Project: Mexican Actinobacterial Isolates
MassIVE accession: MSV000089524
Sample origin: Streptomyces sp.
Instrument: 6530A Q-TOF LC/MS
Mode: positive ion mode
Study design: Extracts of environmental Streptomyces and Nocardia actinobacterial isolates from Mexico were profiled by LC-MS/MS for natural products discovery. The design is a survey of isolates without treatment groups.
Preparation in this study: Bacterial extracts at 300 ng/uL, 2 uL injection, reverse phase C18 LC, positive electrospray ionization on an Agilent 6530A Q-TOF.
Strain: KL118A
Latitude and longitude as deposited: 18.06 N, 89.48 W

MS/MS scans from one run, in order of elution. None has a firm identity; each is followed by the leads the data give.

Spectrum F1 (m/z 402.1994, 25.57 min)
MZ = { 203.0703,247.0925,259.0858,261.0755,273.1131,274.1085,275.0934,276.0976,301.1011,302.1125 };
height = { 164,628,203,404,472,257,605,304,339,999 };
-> Tentatively Schisandrin B, COc1cc2c(c(OC)c1OC)-c1c(cc3c(c1OC)OCO3)CC(C)C(C)C2 (C23H28O6, [M+H]+). The selected precursor is its M+1 isotope peak.

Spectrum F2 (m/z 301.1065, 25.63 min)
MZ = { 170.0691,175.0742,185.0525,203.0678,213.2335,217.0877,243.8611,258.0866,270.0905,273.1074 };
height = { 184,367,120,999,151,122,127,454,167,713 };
ion = ["","C11H11O2+ loss of C6H6O3","","C12H11O3+ loss of C5H6O2","","C13H13O3+ loss of C4H4O2","","","",""]
-> Ion formula probably C17H17O5+.

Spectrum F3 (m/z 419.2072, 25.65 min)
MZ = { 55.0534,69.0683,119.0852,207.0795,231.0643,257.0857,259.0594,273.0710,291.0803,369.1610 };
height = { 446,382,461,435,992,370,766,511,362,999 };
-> Low-mass fragments fit 69.0683 C5H9+, 55.0534 C4H7+. No confident formula. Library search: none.

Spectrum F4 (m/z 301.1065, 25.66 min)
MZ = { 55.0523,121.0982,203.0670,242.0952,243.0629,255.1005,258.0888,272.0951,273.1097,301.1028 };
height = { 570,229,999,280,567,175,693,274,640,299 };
ion = ["C4H7+","","","","C14H11O4+ loss of C3H6O","C16H15O3+ loss of CH2O2","","","C16H17O4+ loss of CO",""]
-> Ion formula probably C17H17O5+. A better scan would help confirm this.

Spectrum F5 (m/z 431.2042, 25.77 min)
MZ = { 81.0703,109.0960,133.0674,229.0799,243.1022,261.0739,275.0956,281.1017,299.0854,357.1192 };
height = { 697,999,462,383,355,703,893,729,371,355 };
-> Low-mass fragments fit 81.0703 C6H9+. No confident formula. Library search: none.

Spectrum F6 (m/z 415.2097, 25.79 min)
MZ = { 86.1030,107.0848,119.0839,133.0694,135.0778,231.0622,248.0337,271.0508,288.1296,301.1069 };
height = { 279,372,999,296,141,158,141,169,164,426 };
ion = ["","C8H11+","C9H11+","","","C13H11O4+ loss of C11H20O2","","","","C17H17O5+ loss of C7H14O"]
-> Ion formula probably C24H31O6+.

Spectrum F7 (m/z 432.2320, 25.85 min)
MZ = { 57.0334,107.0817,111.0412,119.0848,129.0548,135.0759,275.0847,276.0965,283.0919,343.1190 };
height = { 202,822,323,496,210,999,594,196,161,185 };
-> Low-mass fragments fit 57.0334 C3H5O+. No confident formula. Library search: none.

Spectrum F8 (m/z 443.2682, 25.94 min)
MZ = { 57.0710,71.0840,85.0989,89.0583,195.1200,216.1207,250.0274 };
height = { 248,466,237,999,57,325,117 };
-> Low-mass fragments fit 89.0583 C4H9O2+, 71.0840 C5H11+, 57.0710 C4H9+. Often a marker: 89.0583 (polyethylene glycol unit); isomers are possible. No confident formula. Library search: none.

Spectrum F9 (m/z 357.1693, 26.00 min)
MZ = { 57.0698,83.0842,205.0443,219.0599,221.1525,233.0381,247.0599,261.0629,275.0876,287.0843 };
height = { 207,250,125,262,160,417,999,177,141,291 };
ion = ["C4H9+","C6H11+","","","C14H21O2+ loss of C7H4O3","","C13H11O5+ loss of C8H14","","",""]
-> Ion formula probably C21H25O5+.

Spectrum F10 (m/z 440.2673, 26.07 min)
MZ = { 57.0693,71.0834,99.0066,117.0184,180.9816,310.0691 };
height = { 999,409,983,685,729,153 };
ion = ["C4H9+","","C4H3O3+","C4H5O4+","C4H5O6S+",""]
-> Tentatively Docusate, CCCCC(CC)COC(=O)CC(C(=O)OCC(CC)CCCC)S(=O)(=O)O or a related isomer (C20H38O7S, [M+NH4]+). Class: Fatty Acyls.
Ranked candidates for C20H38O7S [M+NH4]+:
Docusate, CCCCC(CC)COC(=O)CC(C(=O)OCC(CC)CCCC)S(=O)(=O)O, p=38%
1,4-dioctoxy-1,4-dioxobutane-2-sulfonic acid, CCCCCCCCOC(=O)CC(C(=O)OCCCCCCCC)S(=O)(=O)O, p=8%
CC(COC(=O)CC(C(=O)OCC(C)CC(C)(C)C)S(=O)(=O)O)CC(C)(C)C, p=5%
other, p=49%

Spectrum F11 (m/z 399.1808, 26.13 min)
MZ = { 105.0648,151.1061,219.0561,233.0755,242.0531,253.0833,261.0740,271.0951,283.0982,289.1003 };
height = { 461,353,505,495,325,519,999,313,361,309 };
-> Low-mass fragments fit 151.1061 C5H15N2O3+. No confident formula. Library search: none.

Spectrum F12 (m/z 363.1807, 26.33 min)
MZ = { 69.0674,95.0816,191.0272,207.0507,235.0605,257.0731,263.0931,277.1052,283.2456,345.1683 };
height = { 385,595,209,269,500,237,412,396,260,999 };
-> Ion formula probably C20H27O6+. Some main peaks are unassigned, so the spectrum may be mixed.

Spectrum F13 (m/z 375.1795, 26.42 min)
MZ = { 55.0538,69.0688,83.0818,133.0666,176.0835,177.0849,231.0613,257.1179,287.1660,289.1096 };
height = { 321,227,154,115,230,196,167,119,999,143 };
ion = ["C4H7+","C5H9+","","","","","","C16H17O3+ loss of C5H10O3","C18H23O3+ loss of C3H4O3","C16H17O5+ loss of C5H10O"]
-> Ion formula probably C21H27O6+.

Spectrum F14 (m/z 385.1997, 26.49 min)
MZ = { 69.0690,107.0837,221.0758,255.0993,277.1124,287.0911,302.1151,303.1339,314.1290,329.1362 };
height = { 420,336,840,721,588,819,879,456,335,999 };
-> Losses from the precursor: C4H8 to 329.1362. Low-mass fragments fit 69.0690 C5H9+. No confident formula. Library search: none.

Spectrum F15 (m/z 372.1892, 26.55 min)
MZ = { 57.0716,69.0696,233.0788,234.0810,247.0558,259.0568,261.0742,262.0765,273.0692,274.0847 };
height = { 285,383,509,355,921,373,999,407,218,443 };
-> Tentatively Furaquinocin C, COC1=C(C)C(=O)c2c(cc(O)c3c2OC(C)C3(C)CCC=C(C)C)C1=O (C22H26O5, [M+H]+). The selected precursor is its M+1 isotope peak.

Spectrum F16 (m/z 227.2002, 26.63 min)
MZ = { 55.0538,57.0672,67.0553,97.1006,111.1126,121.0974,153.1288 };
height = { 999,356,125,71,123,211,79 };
ion = ["C4H7+ loss of C10H20O2","","C5H7+ loss of C9H20O2","C7H13+ loss of C7H14O2","","","C10H17O+ loss of C4H10O"]
-> Ion C14H27O2+, likely [M+H]+ of C14H26O2; structure open.
Ranked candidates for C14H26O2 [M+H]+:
1,1-Diethoxy-3,7-dimethyl-2,6-octadiene, CCOC(C=C(C)CCC=C(C)C)OCC, p=43%
5E-Dodecenyl acetate, CCCCCCC=CCCCCOC(C)=O, p=4%
2-Hexenyl octanoate, CCCC=CCOC(=O)CCCCCCC, p=3%
other, p=50%

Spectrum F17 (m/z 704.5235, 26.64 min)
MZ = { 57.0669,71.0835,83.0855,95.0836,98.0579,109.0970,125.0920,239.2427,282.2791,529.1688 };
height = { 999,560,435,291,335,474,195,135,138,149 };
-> Ion formula probably C38H75NO8P+. Some main peaks are unassigned, so the spectrum may be mixed.

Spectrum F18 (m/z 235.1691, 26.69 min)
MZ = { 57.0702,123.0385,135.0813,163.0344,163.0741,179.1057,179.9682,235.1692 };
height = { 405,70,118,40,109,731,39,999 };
ion = ["C4H9+ (*C(C)(C)C)","","C9H11O+ loss of C6H12O","","C10H11O2+ loss of C5H12","C11H15O2+ (*c1cc(C=O)cc(C(C)(C)C)c1O)","","C15H23O2+ (precursor)"]
-> [M+H]+ of C15H22O2, probably 3,5-Ditert-butyl-4-hydroxybenzaldehyde, CC(C)(C)c1cc(C=O)cc(C(C)(C)C)c1O.
Ranked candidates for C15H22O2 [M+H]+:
3,5-Ditert-butyl-4-hydroxybenzaldehyde, CC(C)(C)c1cc(C=O)cc(C(C)(C)C)c1O, p=86%
3,5-Di-tert-butylsalicylaldehyde, CC(C)(C)c1cc(C=O)c(O)c(C(C)(C)C)c1, p=6%
other, p=8%

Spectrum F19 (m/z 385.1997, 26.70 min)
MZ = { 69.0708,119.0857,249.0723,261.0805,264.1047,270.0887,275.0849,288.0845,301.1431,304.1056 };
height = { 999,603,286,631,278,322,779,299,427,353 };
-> Low-mass fragments fit 69.0708 C5H9+. No confident formula. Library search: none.

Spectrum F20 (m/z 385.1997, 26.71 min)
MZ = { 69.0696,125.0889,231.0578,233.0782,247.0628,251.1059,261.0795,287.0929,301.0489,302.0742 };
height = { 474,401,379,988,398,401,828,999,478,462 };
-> Ion formula probably C23H29O5+. Some main peaks are unassigned, so the spectrum may be mixed.

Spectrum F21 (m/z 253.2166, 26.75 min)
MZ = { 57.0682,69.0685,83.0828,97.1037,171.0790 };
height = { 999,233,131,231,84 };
ion = ["C4H9+ loss of C12H20O2","C5H9+ loss of C11H20O2","","",""]
-> Ion formula probably C16H29O2+.

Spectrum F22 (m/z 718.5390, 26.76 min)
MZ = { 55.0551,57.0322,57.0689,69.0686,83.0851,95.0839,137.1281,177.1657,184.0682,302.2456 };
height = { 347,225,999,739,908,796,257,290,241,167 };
ion = ["C4H7+","C3H5O+","C4H9+","C5H9+","C6H11+","C7H11+","","","","C20H32NO+"]
-> Ion C39H77NO8P+, likely [M+H]+ of C39H76NO8P; structure open. Class: Glycerophospholipids.

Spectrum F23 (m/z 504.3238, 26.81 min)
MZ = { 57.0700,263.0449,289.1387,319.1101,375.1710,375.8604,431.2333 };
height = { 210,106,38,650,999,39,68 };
ion = ["C4H9+","C13H12O4P+","","C17H20O4P+ loss of C12H27N","C21H28O4P+ loss of C8H19N","","C25H36O4P+ loss of C4H11N"]
-> Tentatively CC(C)(C)c1cc2c(c(C(C)(C)C)c1)OP(=O)(O)Oc1c(cc(C(C)(C)C)cc1C(C)(C)C)C2 (C29H43O4P, [M+NH4]+). A better scan would help confirm this.
Ranked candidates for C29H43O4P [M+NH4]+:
CC(C)(C)c1cc2c(c(C(C)(C)C)c1)OP(=O)(O)Oc1c(cc(C(C)(C)C)cc1C(C)(C)C)C2, p=57%
other, p=43%

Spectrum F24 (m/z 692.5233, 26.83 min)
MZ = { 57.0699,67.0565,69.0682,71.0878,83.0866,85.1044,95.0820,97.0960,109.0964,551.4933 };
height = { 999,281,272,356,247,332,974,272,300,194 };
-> The ion is C37H75NO8P+. A better scan would help confirm this. Some main peaks are unassigned, so the spectrum may be mixed.

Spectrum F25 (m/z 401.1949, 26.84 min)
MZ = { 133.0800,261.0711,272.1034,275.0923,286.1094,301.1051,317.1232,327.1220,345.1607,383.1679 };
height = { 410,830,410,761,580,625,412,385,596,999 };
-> No confident formula. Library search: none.

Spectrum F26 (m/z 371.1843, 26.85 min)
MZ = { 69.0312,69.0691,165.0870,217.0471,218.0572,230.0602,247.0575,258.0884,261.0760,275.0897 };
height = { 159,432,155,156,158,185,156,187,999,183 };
ion = ["","C5H9+","","C12H9O4+ loss of C10H18O","","","C13H11O5+ loss of C9H16","","C14H13O5+ loss of C8H14","C15H15O5+ loss of C7H12"]
-> Ion formula probably C22H27O5+.

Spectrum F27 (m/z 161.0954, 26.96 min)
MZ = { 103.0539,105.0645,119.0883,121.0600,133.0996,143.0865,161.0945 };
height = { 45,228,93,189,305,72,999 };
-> Ion formula probably C11H13O+.

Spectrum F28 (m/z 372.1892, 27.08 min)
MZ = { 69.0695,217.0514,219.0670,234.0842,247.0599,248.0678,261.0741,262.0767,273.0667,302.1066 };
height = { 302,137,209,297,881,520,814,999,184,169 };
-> The ion is C22H27O5+. Class: Naphthofurans. The selected precursor is its M+1 isotope peak.

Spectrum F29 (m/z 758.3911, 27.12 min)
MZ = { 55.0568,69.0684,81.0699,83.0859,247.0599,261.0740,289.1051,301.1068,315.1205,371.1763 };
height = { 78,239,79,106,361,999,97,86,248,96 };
ion = ["","C5H9+","C6H9+","C6H11+","C13H11O5+","C14H13O5+","C16H17O5+","C17H17O5+","C18H19O5+","C29H23+"]
-> Tentatively Furaquinocin C, COC1=C(C)C(=O)c2c(cc(O)c3c2OC(C)C3(C)CCC=C(C)C)C1=O (C22H26O5, [2M+NH4]+). Class: Naphthofurans. Another ion of the same compound would help confirm this.

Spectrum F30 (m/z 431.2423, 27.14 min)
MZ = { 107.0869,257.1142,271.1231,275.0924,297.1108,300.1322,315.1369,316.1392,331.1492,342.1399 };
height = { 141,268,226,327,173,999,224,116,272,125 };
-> Low-mass fragments fit 107.0869 C8H11+. No confident formula. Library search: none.
